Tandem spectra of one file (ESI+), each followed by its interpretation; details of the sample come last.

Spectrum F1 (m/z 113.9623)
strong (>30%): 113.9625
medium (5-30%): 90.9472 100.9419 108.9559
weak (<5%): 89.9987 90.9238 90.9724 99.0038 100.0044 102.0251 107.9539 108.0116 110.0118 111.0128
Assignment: Reads as inorganic or metal-containing ion. This scan alone may not settle the call. tR 14.8 min.

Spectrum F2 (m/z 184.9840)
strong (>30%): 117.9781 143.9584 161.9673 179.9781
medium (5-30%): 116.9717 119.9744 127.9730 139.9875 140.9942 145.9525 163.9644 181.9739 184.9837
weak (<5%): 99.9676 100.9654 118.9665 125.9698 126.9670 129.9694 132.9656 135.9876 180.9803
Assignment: Reads as inorganic or metal-containing ion. tR 14.7 min.

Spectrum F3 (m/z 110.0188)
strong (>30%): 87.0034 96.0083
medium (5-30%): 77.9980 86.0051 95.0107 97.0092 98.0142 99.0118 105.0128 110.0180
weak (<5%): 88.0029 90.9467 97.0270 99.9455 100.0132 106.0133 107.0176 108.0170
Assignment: Probably not a sample metabolite as such: magnesium adduct ion, MgC2H7O2Na+. tR 14.8 min.

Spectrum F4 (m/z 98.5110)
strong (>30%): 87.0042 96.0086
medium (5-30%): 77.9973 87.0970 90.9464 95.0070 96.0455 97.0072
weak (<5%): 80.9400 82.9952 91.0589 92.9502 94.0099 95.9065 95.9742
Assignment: No annotation. tR 14.7 min.

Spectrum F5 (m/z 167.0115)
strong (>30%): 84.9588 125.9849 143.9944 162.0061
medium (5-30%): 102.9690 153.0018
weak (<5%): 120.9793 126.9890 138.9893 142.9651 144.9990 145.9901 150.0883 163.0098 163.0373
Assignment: Reads as inorganic or metal-containing ion. tR 14.7 min.

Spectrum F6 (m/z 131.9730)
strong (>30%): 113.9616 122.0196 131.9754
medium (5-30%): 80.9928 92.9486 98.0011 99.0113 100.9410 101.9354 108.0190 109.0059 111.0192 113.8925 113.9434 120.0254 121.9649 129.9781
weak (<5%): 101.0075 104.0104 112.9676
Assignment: Probably not a sample metabolite as such: iron adduct ion, FeC2H6NO2+. This scan alone may not settle the call. tR 14.8 min.

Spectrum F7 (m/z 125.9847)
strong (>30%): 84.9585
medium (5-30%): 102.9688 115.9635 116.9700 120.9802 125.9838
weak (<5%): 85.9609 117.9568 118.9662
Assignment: Reads as inorganic or metal-containing ion. tR 14.7 min.

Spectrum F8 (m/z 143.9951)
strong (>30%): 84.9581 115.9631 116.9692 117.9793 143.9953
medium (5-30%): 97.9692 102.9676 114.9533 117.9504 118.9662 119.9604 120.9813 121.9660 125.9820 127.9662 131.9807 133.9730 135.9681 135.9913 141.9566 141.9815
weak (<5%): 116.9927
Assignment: Reads as inorganic or metal-containing ion. tR 14.7 min.

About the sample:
Species: Citrus sinensis
Mass spectrometer: maXis 4G
Preparation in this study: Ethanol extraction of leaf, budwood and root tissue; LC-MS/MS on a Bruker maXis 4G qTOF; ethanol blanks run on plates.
Genotype: rootstock Sour Orange
Setting: orchard grove
Strain: Parson Brown scion
Material: Budwood
Health: Sick
Extract: ethanol
Disease rating: 3
Dataset: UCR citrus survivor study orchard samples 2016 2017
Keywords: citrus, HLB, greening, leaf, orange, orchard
